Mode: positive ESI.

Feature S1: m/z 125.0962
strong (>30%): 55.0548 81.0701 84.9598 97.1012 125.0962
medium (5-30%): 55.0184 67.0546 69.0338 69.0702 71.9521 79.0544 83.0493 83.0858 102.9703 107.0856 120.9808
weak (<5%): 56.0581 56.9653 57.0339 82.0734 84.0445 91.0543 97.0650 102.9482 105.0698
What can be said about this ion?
Likely formula C8H12O ([M+H]+, ion C8H13O+). Estimated probability 0.78. Retention 3.2 min.
Assigned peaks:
m/z 125.0962 precursor
m/z 107.0856 C8H11+ (H2O lost)
m/z 97.1012 C7H13+ (CO lost)
m/z 83.0858 C6H11+ (C2H2O lost)
m/z 83.0493 C5H7O+ (C3H6 lost)
m/z 81.0701 C6H9+ (C2H4O lost)
m/z 79.0544 C6H7+ (C2H6O lost)
m/z 69.0702 C5H9+ (C3H4O lost)
m/z 69.0338 C4H5O+ (C4H8 lost)
m/z 67.0546 C5H7+ (C3H6O lost)
m/z 55.0548 C4H7+ (C4H6O lost)
m/z 55.0184 C3H3O+ (C5H10 lost)

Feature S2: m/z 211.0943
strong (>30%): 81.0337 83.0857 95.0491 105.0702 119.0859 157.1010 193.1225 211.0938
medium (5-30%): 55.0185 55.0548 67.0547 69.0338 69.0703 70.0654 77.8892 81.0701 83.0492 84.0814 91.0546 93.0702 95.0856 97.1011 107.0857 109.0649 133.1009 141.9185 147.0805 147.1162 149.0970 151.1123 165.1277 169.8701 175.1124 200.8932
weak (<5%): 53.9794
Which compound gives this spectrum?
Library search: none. No confident formula. By mass alone: 133.1009 C10H13+, 97.1011 C7H13+, 95.0856 C7H11+, 83.0857 C6H11+, 83.0492 C5H7O+, 81.0701 C6H9+, 70.0654 C4H8N+, 69.0703 C5H9+, 69.0338 C4H5O+, 67.0547 C5H7+, 55.0548 C4H7+, 55.0185 C3H3O+. Retention 3.3 min.

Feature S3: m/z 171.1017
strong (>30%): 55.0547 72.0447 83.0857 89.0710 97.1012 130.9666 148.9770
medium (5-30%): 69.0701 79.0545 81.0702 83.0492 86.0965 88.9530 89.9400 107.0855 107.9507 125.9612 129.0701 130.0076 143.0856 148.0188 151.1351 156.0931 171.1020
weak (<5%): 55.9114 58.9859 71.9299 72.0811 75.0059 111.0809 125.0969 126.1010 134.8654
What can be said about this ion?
The ion is C9H15O3+. Some main peaks are unassigned, so the spectrum may be mixed. Retention 3.3 min.

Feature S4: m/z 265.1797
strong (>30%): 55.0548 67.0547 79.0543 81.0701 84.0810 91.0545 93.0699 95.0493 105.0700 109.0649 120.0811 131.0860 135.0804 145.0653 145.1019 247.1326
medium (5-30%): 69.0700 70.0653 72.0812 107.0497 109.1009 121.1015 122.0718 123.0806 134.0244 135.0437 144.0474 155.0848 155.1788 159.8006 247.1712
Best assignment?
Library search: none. No confident formula. By mass alone: 155.1788 C11H23+, 135.0804 C9H11O+, 131.0860 C10H11+, 123.0806 C8H11O+, 121.1015 C9H13+, 109.1009 C8H13+, 109.0649 C7H9O+, 107.0497 C7H7O+, 105.0700 C8H9+, 95.0493 C6H7O+, 93.0699 C7H9+, 91.0545 C7H7+, 84.0810 C5H10N+, 81.0701 C6H9+, 79.0543 C6H7+, 72.0812 C4H10N+, 70.0653 C4H8N+, 69.0700 C5H9+, 67.0547 C5H7+, 55.0548 C4H7+. Retention 3.3 min.

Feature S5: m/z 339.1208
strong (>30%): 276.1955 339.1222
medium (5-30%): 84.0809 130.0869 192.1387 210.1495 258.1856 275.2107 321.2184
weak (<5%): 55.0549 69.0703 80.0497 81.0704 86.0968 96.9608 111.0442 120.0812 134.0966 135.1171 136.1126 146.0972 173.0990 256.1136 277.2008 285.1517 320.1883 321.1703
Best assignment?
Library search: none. No confident formula. By mass alone: 130.0869 C6H12NO2+, 84.0809 C5H10N+, 80.0497 C5H6N+. Retention 3.3 min.

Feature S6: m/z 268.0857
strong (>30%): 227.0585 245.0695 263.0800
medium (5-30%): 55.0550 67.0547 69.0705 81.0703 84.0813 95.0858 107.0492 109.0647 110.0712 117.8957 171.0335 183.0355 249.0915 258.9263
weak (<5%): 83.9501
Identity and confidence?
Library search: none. No confident formula. By mass alone: 110.0712 C5H8N3+, 109.0647 C7H9O+, 107.0492 C7H7O+, 95.0858 C7H11+, 84.0813 C5H10N+, 81.0703 C6H9+, 69.0705 C5H9+, 67.0547 C5H7+. Retention 3.3 min.

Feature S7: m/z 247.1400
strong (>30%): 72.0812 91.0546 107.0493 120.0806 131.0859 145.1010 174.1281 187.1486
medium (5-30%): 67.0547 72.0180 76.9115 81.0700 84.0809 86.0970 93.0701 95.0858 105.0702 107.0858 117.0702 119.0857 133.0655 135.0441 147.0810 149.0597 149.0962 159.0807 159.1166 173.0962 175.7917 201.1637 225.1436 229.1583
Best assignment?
Ion formula probably C9H19N4O4+. This spectrum alone may not be enough to confirm it. Estimated probability 0.80. Retention 3.3 min.
Assigned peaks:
m/z 120.0806 C8H10N+ (CH9N3O4 lost)
m/z 107.0493 C7H7O+ (C2H12N4O3 lost)
m/z 95.0858 C7H11+ (C2H8N4O4 lost)
m/z 93.0701 C7H9+ (C2H10N4O4 lost)
m/z 91.0546 C7H7+ (C2H12N4O4 lost)
m/z 86.0970 C5H12N+ (C4H7N3O4 lost)
m/z 84.0809 C5H10N+ (C4H9N3O4 lost)
m/z 81.0700 C6H9+ (C3H10N4O4 lost)
m/z 72.0812 C4H10N+ (C5H9N3O4 lost)
m/z 67.0547 C5H7+ (C4H12N4O4 lost)

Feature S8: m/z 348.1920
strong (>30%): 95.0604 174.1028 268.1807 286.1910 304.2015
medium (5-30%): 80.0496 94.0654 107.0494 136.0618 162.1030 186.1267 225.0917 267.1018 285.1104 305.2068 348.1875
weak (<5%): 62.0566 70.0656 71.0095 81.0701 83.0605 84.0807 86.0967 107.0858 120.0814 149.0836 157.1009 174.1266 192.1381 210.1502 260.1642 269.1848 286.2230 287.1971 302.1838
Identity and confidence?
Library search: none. Candidate ion formulas, none certain: C18H26N3O4+ (76% of fragment height). The first would be C18H25N3O4 as [M+H]+. Assuming C18H26N3O4+: fragment formulas: 304.2015 C17H26N3O2+, 286.1910 C17H24N3O+, 268.1807 C17H22N3+, 225.0917 C15H13O2+, 174.1028 C10H12N3+, 162.1030 C9H12N3+, 107.0494 C7H7O+, 95.0604 C5H7N2+, 94.0654 C6H8N+, 80.0496 C5H6N+. Precursor loses CO2 to 304.2015. Retention 3.3 min.

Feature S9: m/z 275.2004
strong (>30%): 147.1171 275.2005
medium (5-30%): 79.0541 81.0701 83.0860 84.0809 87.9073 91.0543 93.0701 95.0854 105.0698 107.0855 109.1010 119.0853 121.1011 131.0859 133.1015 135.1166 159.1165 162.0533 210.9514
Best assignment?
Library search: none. No confident formula. By mass alone: 159.1165 C12H15+, 147.1171 C11H15+, 135.1166 C10H15+, 133.1015 C10H13+, 131.0859 C10H11+, 121.1011 C9H13+, 119.0853 C9H11+, 109.1010 C8H13+, 107.0855 C8H11+, 105.0698 C8H9+, 95.0854 C7H11+, 93.0701 C7H9+, 91.0543 C7H7+, 84.0809 C5H10N+, 83.0860 C6H11+, 81.0701 C6H9+, 79.0541 C6H7+. Retention 3.3 min.

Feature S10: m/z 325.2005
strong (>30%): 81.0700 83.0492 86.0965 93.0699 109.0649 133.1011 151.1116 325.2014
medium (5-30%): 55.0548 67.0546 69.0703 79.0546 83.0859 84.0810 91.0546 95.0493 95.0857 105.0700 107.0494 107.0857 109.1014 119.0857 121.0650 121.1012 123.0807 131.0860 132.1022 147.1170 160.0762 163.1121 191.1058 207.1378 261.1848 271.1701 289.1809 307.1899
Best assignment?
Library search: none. No confident formula. Precursor loses 3 H2O to 271.1701. By mass alone: 163.1121 C11H15O+, 151.1116 C10H15O+, 147.1170 C11H15+, 133.1011 C10H13+, 132.1022 C6H14NO2+, 131.0860 C10H11+, 123.0807 C8H11O+, 121.1012 C9H13+, 121.0650 C8H9O+, 119.0857 C9H11+, 109.1014 C8H13+, 109.0649 C7H9O+, 107.0857 C8H11+, 107.0494 C7H7O+, 105.0700 C8H9+, 95.0857 C7H11+, 95.0493 C6H7O+, 93.0699 C7H9+, 91.0546 C7H7+, 86.0965 C5H12N+, 84.0810 C5H10N+, 83.0859 C6H11+, 83.0492 C5H7O+, 81.0700 C6H9+, 79.0546 C6H7+, 69.0703 C5H9+, 67.0546 C5H7+, 55.0548 C4H7+. Retention 3.3 min.

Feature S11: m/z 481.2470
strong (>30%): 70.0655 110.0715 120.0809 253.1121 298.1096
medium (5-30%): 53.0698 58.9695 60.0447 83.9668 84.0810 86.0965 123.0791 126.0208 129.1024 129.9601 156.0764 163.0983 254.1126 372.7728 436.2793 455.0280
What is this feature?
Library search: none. No confident formula. By mass alone: 156.0764 C6H10N3O2+, 129.1024 C6H13N2O+, 120.0809 C8H10N+, 110.0715 C5H8N3+, 86.0965 C5H12N+, 84.0810 C5H10N+, 70.0655 C4H8N+, 60.0447 C2H6NO+. Retention 3.3 min.

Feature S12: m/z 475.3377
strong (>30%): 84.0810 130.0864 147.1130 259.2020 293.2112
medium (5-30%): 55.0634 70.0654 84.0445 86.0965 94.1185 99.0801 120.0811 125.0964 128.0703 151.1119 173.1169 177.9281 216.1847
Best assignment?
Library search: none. No confident formula. By mass alone: 151.1119 C10H15O+, 147.1130 C6H15N2O2+, 130.0864 C6H12NO2+, 125.0964 C8H13O+, 120.0811 C8H10N+, 86.0965 C5H12N+, 84.0810 C5H10N+, 84.0445 C4H6NO+, 70.0654 C4H8N+. Retention 3.3 min.

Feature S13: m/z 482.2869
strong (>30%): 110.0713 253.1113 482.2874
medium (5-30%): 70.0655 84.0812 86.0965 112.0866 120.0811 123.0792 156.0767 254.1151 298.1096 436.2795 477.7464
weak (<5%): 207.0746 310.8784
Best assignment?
Ion formula probably C24H40N3O7+. A better scan would help confirm this. Estimated probability 0.70. Retention 3.3 min.
Assigned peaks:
m/z 482.2874 precursor
m/z 436.2795 C23H38N3O5+ (CH2O2 lost)
m/z 156.0767 C6H10N3O2+
m/z 123.0792 C6H9N3+•
m/z 120.0811 C8H10N+
m/z 112.0866 C5H10N3+
m/z 110.0713 C5H8N3+
m/z 86.0965 C5H12N+
m/z 84.0812 C5H10N+
m/z 70.0655 C4H8N+

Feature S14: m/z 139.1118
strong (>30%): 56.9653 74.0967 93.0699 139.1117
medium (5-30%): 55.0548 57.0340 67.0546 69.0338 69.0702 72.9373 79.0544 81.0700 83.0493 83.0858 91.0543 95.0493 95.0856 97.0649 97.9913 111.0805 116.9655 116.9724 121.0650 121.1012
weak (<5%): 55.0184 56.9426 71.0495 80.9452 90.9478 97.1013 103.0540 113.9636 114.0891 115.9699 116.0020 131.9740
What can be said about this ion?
The ion is C9H15O+. Estimated probability 1.00. Retention 3.3 min.
Assigned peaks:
m/z 139.1117 precursor
m/z 121.1012 C9H13+ (H2O lost)
m/z 111.0805 C7H11O+ (C2H4 lost)
m/z 97.0649 C6H9O+ (C3H6 lost)
m/z 95.0856 C7H11+ (C2H4O lost)
m/z 95.0493 C6H7O+ (C3H8 lost)
m/z 93.0699 C7H9+ (C2H6O lost)
m/z 91.0543 C7H7+ (C2H8O lost)
m/z 83.0858 C6H11+ (C3H4O lost)
m/z 83.0493 C5H7O+ (C4H8 lost)
m/z 81.0700 C6H9+ (C3H6O lost)
m/z 79.0544 C6H7+ (C3H8O lost)
m/z 69.0702 C5H9+ (C4H6O lost)
m/z 69.0338 C4H5O+ (C5H10 lost)
m/z 67.0546 C5H7+ (C4H8O lost)
m/z 57.0340 C3H5O+ (C6H10 lost)
m/z 55.0548 C4H7+ (C5H8O lost)
m/z 55.0184 C3H3O+ (C6H12 lost)
Possible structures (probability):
Trans,cis-2,6-Nonadienal, CCC=CCCC=CC=O as [M+H]+: 0.06
4-Hydroxynonenal, CCCCCC(O)C=CC=O as [M+H-H2O]+: 0.05
2-prop-2-enylcyclohexan-1-one, C=CCC1CCCCC1=O as [M+H]+: 0.03
other: 0.86

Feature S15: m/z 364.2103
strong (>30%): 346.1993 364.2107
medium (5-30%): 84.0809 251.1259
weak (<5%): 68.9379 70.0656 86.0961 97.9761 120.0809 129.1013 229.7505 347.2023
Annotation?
Likely formula C18H31NO5 ([M+Na]+, ion C18H31NNaO5+). Estimated probability 0.76. Retention 3.3 min.
Assigned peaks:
m/z 364.2107 precursor
m/z 346.1993 C18H29NNaO4+ (H2O lost)
m/z 251.1259 C12H20NaO4+ (C6H11NO lost)
m/z 120.0809 C8H10N+
m/z 86.0961 C5H12N+
m/z 84.0809 C5H10N+
m/z 70.0656 C4H8N+

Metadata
Organism: Mus musculus
Acquired on: Q Exactive
Preparation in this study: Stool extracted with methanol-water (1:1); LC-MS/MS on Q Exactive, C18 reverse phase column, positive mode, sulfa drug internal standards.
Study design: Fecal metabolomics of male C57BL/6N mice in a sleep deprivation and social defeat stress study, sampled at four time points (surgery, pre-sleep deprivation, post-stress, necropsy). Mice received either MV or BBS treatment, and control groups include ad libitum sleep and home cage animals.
Run details: latitude and longitude as deposited: 42.06 N, 87.67 W; treatment: MV; time: necropsy; sleep: sleep deprivation; method: C18 reverse phase, positive mode, Q Exactive; extract: methanol-water (1:1); strain: C57BL/6N; material: stool
Project: ONR Primary - Stool
